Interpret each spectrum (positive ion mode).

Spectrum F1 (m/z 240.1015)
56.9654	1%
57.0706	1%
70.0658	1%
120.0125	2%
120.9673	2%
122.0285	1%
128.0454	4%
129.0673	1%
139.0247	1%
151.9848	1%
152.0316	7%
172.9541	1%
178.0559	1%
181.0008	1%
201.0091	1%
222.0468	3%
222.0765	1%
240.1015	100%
By mass alone: 70.0658 C4H8N+, 57.0706 C4H9+. Retention time: 26 s.

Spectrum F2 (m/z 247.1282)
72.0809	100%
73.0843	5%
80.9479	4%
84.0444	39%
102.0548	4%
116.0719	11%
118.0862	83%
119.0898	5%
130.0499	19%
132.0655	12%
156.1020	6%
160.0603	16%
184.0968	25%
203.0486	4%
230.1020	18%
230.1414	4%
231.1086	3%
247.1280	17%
Tentatively gamma-glutamylvaline, CC(C)C(NC(=O)CCC(N)C(=O)O)C(=O)O (C10H18N2O5, [M+H]+). Class: Carboxylic acids and derivatives. Retention time: 26 s.
Peak formulas, by exact mass: 72.0809 C4H10N+ (C6H9NO5 lost); 84.0444 C4H6NO+ (C6H13NO4 lost); 102.0548 C4H8NO2+ (C6H11NO3 lost); 118.0862 C5H12NO2+ (C5H7NO3 lost); 130.0499 C5H8NO3+ (C5H11NO2 lost); 132.0655 C5H10NO3+ (C5H9NO2 lost); 156.1020 C8H14NO2+ (C2H5NO3 lost); 160.0603 C6H10NO4+ (C4H9NO lost); 184.0968 C9H14NO3+ (CH5NO2 lost); 230.1020 C10H16NO5+ (NH3 lost); 247.1280 precursor
Candidates for C10H18N2O5 [M+H]+, with the chance of each: gamma-glutamylvaline, CC(C)C(NC(=O)CCC(N)C(=O)O)C(=O)O 0.69; 2-amino-5-[[(1S)-1-carboxybutyl]amino]-5-oxopentanoic acid, CCCC(NC(=O)CCC(N)C(=O)O)C(=O)O 0.04; something else 0.27

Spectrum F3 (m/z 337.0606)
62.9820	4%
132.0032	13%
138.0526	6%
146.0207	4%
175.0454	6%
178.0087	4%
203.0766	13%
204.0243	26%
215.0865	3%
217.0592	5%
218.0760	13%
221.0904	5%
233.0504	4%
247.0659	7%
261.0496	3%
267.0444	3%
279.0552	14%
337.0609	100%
Tentative formulas, best first: C13H13N4O5S+ (92% of fragment height). Retention time: 26 s.

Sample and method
Sample origin: Homo sapiens
MS platform: Q Exactive
Preparation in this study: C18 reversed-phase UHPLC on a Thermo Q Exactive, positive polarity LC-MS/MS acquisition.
Material: blood plasma
Method: C18 RP-UHPLC, positive mode, Q Exactive
Project: ONR HumanStudy
